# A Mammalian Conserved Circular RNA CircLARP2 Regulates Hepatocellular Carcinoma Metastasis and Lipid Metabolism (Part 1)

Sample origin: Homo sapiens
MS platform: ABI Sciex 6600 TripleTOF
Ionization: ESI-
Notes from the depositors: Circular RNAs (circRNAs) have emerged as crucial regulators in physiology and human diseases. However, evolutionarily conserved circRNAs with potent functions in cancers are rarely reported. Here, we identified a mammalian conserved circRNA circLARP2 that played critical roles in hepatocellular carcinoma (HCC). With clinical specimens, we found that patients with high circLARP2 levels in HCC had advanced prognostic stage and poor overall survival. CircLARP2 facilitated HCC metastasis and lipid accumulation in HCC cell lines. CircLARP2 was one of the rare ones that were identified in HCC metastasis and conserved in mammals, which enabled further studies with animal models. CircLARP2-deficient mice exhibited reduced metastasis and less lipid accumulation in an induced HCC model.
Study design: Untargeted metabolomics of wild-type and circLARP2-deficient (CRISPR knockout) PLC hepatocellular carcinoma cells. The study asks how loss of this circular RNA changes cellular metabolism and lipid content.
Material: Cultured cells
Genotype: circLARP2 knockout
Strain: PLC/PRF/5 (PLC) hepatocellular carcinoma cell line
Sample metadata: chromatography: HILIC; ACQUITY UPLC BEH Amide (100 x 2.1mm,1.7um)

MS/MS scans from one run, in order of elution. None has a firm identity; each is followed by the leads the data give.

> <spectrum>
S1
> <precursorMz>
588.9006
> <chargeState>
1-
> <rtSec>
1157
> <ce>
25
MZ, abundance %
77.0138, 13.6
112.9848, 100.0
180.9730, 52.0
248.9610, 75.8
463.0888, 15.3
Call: Reads as inorganic or metal-containing ion.

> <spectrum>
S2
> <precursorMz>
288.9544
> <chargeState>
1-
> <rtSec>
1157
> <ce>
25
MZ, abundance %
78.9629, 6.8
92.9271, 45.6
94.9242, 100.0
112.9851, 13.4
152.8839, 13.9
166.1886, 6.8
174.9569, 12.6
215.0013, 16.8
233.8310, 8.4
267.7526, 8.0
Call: Reads as inorganic or metal-containing ion. The spectrum may be mixed.

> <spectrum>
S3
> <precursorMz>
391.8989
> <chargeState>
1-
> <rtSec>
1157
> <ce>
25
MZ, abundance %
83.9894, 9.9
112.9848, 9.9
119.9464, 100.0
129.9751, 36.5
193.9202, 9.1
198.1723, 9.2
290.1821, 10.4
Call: Reads as inorganic or metal-containing ion. A better scan would help confirm this.

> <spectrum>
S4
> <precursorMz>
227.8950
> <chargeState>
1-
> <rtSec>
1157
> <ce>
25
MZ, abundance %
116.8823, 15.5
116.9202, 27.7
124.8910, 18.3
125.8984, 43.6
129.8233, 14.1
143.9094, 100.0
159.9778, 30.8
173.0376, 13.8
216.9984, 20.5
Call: Reads as inorganic or metal-containing ion.

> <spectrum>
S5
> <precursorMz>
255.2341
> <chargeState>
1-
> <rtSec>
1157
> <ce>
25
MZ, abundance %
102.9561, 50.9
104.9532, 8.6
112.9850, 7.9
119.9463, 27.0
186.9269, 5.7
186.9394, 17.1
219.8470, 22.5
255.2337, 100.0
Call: Ion formula C16H31O2-; adduct and structure open. Much of the strong signal is not assigned to this ion. The spectrum may be mixed.

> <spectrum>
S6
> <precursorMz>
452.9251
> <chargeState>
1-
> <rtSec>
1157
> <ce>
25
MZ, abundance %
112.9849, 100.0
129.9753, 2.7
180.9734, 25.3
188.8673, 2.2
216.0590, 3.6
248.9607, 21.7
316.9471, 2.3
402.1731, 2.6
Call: Reads as inorganic or metal-containing ion.

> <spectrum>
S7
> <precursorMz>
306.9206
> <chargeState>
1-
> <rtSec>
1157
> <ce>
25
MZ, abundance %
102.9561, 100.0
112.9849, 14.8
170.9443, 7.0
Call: Reads as inorganic or metal-containing ion.

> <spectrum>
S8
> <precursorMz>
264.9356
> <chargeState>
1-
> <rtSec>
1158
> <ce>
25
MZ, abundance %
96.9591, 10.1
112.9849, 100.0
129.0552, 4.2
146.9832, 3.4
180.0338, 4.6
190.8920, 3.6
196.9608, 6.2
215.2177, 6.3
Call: Reads as inorganic or metal-containing ion. A better scan would help confirm this. The spectrum may be mixed.
